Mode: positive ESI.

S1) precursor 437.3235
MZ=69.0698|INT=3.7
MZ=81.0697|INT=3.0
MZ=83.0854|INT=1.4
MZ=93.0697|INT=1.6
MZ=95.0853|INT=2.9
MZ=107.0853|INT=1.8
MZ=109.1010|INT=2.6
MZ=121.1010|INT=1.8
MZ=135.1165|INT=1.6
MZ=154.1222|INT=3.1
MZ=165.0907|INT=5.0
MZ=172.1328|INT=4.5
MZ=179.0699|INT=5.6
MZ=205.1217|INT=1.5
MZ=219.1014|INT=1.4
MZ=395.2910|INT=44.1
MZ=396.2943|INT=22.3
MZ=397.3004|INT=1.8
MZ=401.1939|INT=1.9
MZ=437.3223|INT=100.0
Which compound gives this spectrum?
Best ion formula, uncertain: C24H46NaO5+. A better scan would help confirm this. RT 516 s.

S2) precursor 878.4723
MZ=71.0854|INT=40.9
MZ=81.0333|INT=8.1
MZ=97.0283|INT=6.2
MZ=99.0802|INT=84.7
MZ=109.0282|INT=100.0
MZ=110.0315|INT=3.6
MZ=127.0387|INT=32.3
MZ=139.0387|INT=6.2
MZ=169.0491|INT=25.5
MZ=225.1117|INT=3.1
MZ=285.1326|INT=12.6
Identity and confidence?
Ion C42H72NO18+, likely [M+NH4]+ of C42H68O18; structure open. RT 516 s.

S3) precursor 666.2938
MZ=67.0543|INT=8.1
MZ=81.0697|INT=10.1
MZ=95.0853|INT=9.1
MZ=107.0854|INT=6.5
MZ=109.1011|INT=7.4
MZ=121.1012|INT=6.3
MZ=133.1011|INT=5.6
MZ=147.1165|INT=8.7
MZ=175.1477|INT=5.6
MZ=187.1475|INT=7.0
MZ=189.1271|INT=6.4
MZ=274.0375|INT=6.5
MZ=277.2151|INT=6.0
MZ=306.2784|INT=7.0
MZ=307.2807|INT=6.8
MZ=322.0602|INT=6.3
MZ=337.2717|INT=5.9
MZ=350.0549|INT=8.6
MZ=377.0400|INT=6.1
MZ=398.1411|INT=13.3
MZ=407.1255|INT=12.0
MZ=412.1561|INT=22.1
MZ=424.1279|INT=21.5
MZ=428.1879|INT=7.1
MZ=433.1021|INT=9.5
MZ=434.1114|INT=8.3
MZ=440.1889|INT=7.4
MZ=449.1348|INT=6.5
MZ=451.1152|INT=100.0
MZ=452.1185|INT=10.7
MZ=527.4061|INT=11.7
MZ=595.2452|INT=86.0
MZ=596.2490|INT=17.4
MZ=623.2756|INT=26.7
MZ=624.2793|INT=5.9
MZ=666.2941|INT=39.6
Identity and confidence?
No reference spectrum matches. Formula: undetermined. By mass alone: 147.1165 C11H15+, 95.0853 C7H11+, 81.0697 C6H9+. RT 518 s.

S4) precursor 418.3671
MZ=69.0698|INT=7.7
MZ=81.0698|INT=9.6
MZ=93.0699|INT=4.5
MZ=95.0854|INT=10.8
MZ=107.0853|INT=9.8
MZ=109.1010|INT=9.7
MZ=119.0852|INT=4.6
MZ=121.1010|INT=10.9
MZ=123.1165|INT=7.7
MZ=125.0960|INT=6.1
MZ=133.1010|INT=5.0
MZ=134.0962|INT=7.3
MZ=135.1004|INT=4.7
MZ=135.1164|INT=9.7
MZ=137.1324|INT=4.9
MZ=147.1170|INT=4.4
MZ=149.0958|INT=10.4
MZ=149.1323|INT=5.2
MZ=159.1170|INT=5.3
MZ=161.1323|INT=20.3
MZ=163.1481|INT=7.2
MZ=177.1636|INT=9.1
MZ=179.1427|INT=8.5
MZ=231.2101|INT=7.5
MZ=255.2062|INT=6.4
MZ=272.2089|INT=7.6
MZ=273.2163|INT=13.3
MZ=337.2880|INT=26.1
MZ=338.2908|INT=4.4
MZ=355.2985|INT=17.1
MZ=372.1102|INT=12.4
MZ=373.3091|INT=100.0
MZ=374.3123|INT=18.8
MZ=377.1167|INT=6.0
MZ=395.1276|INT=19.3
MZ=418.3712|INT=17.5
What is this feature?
Ion C27H48NO2+, likely [M+NH4]+ of C27H44O2; structure open. RT 518 s.

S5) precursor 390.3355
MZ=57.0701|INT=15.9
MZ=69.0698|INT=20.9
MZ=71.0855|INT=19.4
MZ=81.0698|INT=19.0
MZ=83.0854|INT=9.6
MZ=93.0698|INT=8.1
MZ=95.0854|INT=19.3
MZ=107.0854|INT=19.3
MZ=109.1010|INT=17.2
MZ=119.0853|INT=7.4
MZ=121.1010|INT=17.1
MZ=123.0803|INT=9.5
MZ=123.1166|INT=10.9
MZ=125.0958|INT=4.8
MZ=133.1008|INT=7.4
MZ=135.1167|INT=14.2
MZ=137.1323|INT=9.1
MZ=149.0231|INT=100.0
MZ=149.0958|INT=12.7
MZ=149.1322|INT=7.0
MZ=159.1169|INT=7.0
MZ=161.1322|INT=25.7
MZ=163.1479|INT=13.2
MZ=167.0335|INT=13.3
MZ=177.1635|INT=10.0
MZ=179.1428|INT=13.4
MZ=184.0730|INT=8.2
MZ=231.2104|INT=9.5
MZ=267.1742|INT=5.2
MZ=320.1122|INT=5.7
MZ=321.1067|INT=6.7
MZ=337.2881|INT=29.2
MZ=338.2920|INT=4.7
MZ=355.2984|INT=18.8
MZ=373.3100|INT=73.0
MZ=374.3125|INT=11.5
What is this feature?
Ion C25H44NO2+, likely [M+NH4]+ of C25H40O2; structure open. RT 519 s.

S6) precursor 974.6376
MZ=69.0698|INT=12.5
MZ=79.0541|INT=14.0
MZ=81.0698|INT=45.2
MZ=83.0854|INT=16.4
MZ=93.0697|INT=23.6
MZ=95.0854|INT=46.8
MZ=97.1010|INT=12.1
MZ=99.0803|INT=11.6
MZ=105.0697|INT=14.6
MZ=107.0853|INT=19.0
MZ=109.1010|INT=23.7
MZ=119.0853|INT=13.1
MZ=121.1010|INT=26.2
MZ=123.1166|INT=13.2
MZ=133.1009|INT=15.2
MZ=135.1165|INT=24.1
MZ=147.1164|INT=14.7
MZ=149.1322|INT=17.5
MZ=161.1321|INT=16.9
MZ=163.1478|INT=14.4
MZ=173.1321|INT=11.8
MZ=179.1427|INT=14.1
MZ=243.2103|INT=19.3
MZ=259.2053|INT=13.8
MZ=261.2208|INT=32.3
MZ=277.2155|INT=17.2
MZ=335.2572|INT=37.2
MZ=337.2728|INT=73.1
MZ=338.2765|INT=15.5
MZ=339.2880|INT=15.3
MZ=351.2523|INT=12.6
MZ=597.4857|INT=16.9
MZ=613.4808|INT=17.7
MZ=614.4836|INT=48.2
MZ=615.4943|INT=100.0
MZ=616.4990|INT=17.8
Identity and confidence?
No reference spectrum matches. Formula: undetermined. By mass alone: 135.1165 C10H15+, 95.0854 C7H11+, 81.0698 C6H9+. RT 520 s.

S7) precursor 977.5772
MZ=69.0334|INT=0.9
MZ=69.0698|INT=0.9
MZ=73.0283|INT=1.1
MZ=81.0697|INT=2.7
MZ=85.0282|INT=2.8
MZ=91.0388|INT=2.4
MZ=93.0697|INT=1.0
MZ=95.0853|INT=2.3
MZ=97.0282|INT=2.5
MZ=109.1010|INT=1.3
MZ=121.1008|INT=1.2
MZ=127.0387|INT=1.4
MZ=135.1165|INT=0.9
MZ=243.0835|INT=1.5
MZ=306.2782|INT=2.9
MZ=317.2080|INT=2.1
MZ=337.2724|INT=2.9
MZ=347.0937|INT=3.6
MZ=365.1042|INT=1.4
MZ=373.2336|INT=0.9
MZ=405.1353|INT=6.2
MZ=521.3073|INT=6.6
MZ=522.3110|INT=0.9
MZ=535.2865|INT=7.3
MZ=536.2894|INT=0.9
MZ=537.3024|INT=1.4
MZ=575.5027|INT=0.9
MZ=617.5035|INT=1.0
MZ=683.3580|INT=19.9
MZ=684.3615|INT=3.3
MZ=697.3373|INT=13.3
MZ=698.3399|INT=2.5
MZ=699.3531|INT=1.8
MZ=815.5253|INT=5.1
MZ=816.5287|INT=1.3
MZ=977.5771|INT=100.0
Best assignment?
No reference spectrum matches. Formula: undetermined. Neutral losses: C6H10O5 to 815.5253. By mass alone: 97.0282 C5H5O2+, 85.0282 C4H5O2+, 81.0697 C6H9+. RT 520 s.

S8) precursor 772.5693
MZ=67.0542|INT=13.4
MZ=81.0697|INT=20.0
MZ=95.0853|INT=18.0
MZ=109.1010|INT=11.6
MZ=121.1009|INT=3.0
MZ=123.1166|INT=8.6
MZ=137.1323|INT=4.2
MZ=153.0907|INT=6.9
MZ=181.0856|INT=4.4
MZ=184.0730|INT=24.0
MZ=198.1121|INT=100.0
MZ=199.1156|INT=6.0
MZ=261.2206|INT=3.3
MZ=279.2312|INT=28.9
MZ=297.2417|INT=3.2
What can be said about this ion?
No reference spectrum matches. Formula: undetermined. By mass alone: 95.0853 C7H11+, 81.0697 C6H9+, 67.0542 C5H7+. RT 522 s.

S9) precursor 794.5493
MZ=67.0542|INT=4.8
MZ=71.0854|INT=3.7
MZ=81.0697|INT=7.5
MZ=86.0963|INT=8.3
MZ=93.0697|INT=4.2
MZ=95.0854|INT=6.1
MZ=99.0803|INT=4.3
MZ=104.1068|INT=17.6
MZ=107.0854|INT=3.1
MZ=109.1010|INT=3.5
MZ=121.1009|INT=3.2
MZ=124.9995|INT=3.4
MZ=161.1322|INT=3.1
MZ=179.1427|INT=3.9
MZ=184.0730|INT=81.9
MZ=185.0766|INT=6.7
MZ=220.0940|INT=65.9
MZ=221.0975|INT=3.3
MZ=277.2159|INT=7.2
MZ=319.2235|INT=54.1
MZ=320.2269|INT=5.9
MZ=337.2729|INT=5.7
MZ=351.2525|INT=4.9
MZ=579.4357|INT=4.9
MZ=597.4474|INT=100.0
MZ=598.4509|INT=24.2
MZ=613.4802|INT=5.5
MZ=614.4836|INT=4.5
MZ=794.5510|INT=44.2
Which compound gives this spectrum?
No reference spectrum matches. Formula: undetermined. By mass alone: 104.1068 C5H14NO+, 86.0963 C5H12N+, 81.0697 C6H9+. Often a marker: 104.1068 (choline); isomers are possible. RT 523 s.

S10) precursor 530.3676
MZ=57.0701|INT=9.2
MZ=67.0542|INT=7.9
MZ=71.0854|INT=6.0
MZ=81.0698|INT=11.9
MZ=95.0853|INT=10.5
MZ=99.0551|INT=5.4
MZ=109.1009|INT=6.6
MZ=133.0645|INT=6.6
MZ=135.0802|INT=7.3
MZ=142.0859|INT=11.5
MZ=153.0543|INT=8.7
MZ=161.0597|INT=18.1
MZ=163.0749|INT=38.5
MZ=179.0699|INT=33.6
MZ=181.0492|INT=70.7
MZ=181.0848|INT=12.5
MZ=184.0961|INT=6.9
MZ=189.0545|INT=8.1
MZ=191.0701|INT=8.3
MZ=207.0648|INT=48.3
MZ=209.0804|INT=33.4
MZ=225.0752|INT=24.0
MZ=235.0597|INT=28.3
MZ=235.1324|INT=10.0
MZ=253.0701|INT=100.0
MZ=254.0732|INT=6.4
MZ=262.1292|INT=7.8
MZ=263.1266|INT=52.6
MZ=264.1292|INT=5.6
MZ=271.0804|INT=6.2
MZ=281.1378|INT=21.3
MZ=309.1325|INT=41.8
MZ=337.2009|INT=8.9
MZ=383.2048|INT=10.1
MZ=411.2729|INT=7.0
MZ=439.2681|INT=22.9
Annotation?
Ion C28H52NO8+, likely [M+NH4]+ of C28H48O8; structure open. RT 524 s.

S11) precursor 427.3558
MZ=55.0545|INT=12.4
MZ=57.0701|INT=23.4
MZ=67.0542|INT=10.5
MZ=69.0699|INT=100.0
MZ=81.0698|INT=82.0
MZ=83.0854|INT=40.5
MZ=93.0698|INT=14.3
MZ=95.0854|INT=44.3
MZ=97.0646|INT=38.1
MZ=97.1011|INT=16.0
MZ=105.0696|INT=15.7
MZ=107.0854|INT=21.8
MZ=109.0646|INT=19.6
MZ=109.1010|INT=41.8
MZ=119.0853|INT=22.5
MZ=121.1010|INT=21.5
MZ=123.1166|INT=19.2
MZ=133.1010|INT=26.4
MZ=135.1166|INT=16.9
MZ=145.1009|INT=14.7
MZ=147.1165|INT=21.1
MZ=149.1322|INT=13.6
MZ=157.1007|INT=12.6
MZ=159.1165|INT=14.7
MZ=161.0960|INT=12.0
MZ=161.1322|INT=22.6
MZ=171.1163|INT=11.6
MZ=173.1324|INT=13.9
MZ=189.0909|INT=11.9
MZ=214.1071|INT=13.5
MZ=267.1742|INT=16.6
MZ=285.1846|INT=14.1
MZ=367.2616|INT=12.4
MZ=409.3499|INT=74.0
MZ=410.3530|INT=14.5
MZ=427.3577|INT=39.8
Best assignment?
Ion C29H47O2+, likely [M+H]+ of C29H46O2; structure open. RT 525 s.

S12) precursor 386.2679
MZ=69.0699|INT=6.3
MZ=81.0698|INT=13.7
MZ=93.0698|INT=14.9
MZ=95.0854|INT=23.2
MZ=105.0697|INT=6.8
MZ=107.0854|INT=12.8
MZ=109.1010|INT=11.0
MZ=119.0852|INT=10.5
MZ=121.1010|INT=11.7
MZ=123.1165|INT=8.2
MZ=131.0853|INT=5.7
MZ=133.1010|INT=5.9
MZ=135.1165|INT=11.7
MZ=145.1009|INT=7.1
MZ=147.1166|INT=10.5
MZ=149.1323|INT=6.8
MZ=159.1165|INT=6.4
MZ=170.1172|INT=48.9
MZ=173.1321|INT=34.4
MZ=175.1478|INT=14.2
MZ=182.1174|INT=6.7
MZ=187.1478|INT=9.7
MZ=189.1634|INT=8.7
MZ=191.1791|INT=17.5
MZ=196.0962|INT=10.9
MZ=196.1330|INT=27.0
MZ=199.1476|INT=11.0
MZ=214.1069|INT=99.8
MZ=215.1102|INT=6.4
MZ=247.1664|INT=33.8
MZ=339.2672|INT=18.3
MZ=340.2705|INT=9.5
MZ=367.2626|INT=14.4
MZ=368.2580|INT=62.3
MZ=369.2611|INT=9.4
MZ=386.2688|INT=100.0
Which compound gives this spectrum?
Ion C24H36NO3+, likely [M+H]+ of C24H35NO3; structure open. RT 525 s.

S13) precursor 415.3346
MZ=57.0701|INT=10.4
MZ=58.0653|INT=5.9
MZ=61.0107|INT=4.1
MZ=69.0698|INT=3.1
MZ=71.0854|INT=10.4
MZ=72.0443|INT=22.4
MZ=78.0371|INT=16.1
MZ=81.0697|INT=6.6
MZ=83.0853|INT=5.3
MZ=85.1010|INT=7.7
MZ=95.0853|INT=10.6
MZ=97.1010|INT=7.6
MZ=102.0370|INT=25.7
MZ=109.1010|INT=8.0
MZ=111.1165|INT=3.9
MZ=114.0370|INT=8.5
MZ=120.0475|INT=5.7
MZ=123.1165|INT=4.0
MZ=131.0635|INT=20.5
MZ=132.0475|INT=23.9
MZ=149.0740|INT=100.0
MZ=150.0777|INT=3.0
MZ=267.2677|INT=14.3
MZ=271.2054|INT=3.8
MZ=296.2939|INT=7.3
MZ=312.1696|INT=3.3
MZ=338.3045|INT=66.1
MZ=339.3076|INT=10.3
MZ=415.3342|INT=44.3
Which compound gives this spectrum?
Best ion formula, uncertain: C23H47N2O2S+. RT 526 s.
Ranked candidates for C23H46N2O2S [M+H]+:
CCCCCCCCCCCCCCCCCC(=O)NCCC(=O)NCCS (in silico): 0.13
not listed: 0.87

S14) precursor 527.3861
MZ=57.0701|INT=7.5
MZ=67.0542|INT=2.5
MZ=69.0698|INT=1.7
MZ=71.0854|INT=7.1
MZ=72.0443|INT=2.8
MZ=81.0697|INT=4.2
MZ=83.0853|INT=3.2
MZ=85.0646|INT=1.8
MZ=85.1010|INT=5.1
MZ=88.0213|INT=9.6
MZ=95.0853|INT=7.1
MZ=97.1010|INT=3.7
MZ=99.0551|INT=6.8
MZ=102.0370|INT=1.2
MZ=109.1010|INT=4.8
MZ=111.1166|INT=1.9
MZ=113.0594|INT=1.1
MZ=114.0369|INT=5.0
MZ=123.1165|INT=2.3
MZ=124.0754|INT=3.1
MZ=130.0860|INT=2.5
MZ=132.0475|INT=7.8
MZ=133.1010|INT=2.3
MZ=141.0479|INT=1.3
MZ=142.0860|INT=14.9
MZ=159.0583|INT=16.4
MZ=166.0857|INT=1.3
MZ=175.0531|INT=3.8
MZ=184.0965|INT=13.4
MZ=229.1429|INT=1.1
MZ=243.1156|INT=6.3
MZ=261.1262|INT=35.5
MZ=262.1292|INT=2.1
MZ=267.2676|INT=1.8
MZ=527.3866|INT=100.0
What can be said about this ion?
Best ion formula, uncertain: C29H55N2O4S+. RT 526 s.

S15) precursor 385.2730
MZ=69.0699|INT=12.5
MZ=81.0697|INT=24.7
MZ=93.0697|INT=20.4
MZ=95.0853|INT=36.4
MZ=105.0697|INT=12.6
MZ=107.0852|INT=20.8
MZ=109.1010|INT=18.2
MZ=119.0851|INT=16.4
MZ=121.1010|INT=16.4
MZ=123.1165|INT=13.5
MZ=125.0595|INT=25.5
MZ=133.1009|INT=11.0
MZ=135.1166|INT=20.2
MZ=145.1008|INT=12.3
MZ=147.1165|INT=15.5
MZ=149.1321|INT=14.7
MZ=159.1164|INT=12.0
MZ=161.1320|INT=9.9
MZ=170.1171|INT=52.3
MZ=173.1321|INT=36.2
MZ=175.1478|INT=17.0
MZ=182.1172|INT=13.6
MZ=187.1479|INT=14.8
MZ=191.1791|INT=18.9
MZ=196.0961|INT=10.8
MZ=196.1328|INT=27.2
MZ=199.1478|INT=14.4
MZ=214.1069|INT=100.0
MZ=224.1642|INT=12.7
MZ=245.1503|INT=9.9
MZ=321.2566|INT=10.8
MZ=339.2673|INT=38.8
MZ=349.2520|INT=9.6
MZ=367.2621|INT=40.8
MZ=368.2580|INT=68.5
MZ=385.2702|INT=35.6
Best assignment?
The ion is C25H37O3+. RT 527 s.

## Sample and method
Species: Alternaria
Instrument: Q Exactive
Time: 3 weeks
Extract: ethyl acetate
Method: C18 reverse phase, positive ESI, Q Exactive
Material: fungal culture extract
Project: Chemical and Genetic Fungal Diversity
